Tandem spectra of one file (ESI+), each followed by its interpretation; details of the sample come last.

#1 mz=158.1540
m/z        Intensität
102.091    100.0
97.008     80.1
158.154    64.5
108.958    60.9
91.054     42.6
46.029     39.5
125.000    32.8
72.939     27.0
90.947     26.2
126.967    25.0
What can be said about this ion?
Ion formula probably C9H20NO+. Some main peaks are unassigned, so the spectrum may be mixed. Observed at 8.1 min.

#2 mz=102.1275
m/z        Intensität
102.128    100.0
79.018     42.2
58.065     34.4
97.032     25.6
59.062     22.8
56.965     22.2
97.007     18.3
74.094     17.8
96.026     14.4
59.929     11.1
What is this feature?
Likely formula C6H15N ([M+H]+, ion C6H16N+). Some main peaks are unassigned, so the spectrum may be mixed. Observed at 8.2 min.

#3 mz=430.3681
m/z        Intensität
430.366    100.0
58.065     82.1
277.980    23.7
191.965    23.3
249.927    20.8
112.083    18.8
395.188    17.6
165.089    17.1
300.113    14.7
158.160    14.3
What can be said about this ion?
Ion formula probably C28H48NO2+. Observed at 8.2 min.

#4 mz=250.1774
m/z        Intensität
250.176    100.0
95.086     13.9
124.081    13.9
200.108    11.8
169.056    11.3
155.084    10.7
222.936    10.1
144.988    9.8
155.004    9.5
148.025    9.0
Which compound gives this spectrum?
Composition C13H25NNaO2+; not identified further. This ion alone may not settle the call. Observed at 8.2 min.

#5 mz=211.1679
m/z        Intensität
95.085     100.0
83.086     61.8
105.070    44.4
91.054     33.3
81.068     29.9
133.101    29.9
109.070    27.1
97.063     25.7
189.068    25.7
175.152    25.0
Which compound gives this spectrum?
Fragments with one fitting formula: 95.085 C7H11+. No confident formula. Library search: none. Observed at 8.3 min.

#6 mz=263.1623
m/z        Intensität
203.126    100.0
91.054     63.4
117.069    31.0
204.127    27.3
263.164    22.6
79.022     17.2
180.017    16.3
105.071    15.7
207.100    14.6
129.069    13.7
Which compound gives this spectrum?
Ion formula probably C16H23O3+. A better scan would help confirm this. Observed at 8.3 min.

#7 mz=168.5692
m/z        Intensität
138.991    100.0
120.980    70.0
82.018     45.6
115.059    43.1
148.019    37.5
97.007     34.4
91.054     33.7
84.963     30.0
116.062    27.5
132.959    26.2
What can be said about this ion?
No confident formula. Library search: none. Observed at 8.4 min.

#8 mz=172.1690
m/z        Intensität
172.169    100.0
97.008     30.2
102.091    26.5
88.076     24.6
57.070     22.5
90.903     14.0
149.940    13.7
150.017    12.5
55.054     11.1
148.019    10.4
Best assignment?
Likely formula C10H21NO ([M+H]+, ion C10H22NO+). Observed at 8.5 min.

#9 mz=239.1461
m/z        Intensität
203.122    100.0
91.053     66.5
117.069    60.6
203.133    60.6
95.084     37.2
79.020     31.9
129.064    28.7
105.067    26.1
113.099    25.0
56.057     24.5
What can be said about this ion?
Fragments with one fitting formula: 91.053 C7H7+. No confident formula. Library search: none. Observed at 8.6 min.

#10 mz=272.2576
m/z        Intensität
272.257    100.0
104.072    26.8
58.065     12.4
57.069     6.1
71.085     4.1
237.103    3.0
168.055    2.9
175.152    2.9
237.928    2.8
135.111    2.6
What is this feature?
Likely formula C16H33NO2 ([M+H]+, ion C16H34NO2+). Observed at 8.6 min.

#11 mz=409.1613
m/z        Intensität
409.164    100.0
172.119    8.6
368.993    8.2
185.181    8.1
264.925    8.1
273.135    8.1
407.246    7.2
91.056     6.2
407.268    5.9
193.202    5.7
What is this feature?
Ion formula probably C22H26NaO6+. A better scan would help confirm this. Observed at 8.7 min.

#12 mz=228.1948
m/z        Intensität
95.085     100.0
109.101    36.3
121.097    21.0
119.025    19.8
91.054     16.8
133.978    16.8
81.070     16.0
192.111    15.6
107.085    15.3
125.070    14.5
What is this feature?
Ion formula probably C13H26NO2+. Observed at 8.8 min.

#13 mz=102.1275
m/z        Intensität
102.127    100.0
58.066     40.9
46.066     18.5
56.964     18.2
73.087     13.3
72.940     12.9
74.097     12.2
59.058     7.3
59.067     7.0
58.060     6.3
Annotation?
Likely formula C6H15N ([M+H]+, ion C6H16N+). Observed at 8.8 min.

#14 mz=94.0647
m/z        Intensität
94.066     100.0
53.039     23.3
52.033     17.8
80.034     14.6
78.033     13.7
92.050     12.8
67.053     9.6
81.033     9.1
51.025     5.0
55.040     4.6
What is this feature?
Composition C6H8N+; not identified further. A better scan would help confirm this. Observed at 8.8 min.

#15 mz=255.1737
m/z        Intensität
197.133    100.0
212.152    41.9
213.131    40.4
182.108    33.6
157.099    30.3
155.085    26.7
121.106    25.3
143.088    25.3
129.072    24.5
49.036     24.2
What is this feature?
Ion formula probably C18H23O+. Some main peaks are unassigned, so the spectrum may be mixed. Observed at 8.8 min.

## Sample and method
Source: Dictyotales
Mass spectrometer: UHPLC-ESI-MS qTof
Preparation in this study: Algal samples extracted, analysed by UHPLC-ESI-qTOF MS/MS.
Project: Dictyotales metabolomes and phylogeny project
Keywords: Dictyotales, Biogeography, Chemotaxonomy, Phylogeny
